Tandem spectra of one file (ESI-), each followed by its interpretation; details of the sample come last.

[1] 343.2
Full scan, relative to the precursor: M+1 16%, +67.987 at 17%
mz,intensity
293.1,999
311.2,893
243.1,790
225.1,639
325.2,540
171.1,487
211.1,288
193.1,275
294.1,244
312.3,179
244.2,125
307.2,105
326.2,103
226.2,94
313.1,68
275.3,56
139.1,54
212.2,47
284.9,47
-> Tentative composition C19H35O5-. This spectrum alone may not be enough to confirm it. RT 3537 s. CE 35.

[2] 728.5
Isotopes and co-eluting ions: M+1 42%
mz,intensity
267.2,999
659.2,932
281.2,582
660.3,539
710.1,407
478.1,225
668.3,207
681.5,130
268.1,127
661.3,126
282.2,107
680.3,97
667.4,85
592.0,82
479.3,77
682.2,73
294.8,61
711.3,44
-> Tentative composition C40H75NO8P-. This spectrum alone may not be enough to confirm it. RT 3465 s. CE 35.

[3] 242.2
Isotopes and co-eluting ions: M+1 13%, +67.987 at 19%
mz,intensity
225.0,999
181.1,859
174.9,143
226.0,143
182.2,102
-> Tentative composition C13H24NO3-. This spectrum alone may not be enough to confirm it. RT 3063 s. CE 35.

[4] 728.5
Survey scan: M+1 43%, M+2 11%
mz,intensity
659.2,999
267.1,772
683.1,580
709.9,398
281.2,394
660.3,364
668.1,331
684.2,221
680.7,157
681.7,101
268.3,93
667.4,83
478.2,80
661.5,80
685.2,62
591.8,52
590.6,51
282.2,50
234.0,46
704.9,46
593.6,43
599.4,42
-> Tentative composition C40H75NO8P-. This spectrum alone may not be enough to confirm it. RT 3385 s. CE 35.

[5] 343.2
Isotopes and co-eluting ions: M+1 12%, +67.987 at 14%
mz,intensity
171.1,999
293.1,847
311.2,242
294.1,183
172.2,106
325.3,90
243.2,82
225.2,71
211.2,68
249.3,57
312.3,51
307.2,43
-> Tentative composition C19H35O5-. This spectrum alone may not be enough to confirm it. RT 3526 s. CE 35.

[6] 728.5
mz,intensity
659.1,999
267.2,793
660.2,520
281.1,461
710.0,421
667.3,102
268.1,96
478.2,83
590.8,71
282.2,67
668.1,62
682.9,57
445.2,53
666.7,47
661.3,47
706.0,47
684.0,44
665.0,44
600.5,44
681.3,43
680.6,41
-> Tentative composition C40H75NO8P-. This spectrum alone may not be enough to confirm it. The spectrum may be mixed. RT 3377 s. CE 35.

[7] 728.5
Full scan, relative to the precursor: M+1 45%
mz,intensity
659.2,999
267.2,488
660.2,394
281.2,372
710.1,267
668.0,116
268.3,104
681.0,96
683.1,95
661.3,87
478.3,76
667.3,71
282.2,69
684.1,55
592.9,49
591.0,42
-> Tentative composition C40H75NO8P-. This spectrum alone may not be enough to confirm it. RT 3379 s. CE 35.

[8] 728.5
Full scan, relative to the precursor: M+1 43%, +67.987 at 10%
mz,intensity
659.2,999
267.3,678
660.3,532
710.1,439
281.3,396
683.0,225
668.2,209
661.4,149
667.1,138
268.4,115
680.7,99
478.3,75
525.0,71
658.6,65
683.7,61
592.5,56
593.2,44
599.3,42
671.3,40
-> Tentative composition C40H75NO8P-. This spectrum alone may not be enough to confirm it. RT 3382 s. CE 35.

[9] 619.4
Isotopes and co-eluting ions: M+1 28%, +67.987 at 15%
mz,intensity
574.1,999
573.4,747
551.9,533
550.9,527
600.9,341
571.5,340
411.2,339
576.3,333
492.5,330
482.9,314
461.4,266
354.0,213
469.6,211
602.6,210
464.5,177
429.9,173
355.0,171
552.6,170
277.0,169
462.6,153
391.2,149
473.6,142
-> Tentative composition C36H59O8-. This spectrum alone may not be enough to confirm it. RT 3510 s. CE 35.

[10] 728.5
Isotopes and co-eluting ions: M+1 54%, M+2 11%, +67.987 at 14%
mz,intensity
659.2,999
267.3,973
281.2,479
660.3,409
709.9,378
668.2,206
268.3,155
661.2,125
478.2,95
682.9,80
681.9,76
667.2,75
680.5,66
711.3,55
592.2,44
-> Tentative composition C40H75NO8P-. This spectrum alone may not be enough to confirm it. RT 3438 s. CE 35.

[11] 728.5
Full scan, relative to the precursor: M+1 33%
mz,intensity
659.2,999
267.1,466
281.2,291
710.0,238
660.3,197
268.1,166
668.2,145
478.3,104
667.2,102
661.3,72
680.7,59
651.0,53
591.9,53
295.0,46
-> Tentative composition C40H75NO8P-. This spectrum alone may not be enough to confirm it. RT 3355 s. CE 35.

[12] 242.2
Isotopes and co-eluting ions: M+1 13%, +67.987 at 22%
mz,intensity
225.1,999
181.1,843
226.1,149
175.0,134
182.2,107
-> Tentative composition C13H24NO3-. This spectrum alone may not be enough to confirm it. RT 3067 s. CE 35.

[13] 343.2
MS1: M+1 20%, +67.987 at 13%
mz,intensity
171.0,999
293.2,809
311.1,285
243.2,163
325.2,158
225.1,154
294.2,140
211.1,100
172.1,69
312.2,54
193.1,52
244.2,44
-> Tentative composition C19H35O5-. This spectrum alone may not be enough to confirm it. RT 3529 s. CE 35.

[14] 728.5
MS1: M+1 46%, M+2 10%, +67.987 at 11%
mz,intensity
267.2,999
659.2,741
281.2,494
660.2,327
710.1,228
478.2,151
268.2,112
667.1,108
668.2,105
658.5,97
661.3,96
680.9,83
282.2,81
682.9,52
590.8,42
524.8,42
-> Tentative composition C40H75NO8P-. This spectrum alone may not be enough to confirm it. RT 3463 s. CE 35.

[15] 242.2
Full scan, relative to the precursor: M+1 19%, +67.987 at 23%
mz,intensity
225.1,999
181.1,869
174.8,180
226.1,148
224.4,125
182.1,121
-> Tentative composition C13H24NO3-. This spectrum alone may not be enough to confirm it. RT 3069 s. CE 35.

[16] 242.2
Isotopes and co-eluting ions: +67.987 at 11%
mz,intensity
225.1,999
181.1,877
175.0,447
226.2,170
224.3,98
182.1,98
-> Tentative composition C13H24NO3-. This spectrum alone may not be enough to confirm it. RT 3074 s. CE 35.

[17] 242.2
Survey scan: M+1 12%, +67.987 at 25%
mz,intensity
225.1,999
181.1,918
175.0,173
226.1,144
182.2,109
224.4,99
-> Tentative composition C13H24NO3-. This spectrum alone may not be enough to confirm it. RT 3060 s. CE 35.

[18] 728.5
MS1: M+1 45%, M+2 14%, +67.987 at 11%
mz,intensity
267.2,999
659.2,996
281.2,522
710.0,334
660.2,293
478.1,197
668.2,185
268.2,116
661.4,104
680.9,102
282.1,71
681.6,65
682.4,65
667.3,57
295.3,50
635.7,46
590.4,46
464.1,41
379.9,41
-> Tentative composition C40H75NO8P-. This spectrum alone may not be enough to confirm it. RT 3474 s. CE 35.

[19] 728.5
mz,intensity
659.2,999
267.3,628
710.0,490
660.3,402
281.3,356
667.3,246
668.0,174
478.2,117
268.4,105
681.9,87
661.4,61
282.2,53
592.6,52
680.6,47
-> Tentative composition C40H75NO8P-. This spectrum alone may not be enough to confirm it. The spectrum may be mixed. RT 3341 s. CE 35.

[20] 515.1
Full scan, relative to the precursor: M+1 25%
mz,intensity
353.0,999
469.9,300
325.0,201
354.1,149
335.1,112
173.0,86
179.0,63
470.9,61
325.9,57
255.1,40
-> Tentatively 3,4-di-O-caffeoylquinic acid, O=C(C=Cc1ccc(O)c(O)c1)OC1CC(O)(C(=O)O)CC(O)C1OC(=O)C=Cc1ccc(O)c(O)c1 (C25H24O12, [M-H]-). This spectrum alone may not be enough to confirm it. Confidence 0.54. RT 2578 s. CE 35.
Ranked candidates for C25H24O12 [M-H]-: 3,4-di-O-caffeoylquinic acid, O=C(C=Cc1ccc(O)c(O)c1)OC1CC(O)(C(=O)O)CC(O)C1OC(=O)C=Cc1ccc(O)c(O)c1: 0.54; Isochlorogenic acid A, O=C(C=Cc1ccc(O)c(O)c1)OC1CC(O)(C(=O)O)CC(OC(=O)C=Cc2ccc(O)c(O)c2)C1O: 0.04; not listed: 0.42

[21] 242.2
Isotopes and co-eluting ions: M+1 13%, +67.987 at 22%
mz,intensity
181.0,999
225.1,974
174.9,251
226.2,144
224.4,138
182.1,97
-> Tentative composition C13H24NO3-. This spectrum alone may not be enough to confirm it. RT 3072 s. CE 35.

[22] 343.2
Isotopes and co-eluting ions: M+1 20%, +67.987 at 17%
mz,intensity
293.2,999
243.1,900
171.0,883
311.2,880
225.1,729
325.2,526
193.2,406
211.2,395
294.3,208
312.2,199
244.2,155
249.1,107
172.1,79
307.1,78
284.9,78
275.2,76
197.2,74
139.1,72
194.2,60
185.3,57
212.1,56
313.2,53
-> Tentative composition C19H35O5-. This spectrum alone may not be enough to confirm it. RT 3534 s. CE 35.

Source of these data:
Instrument: Thermo Scientific LTQ FT
Repository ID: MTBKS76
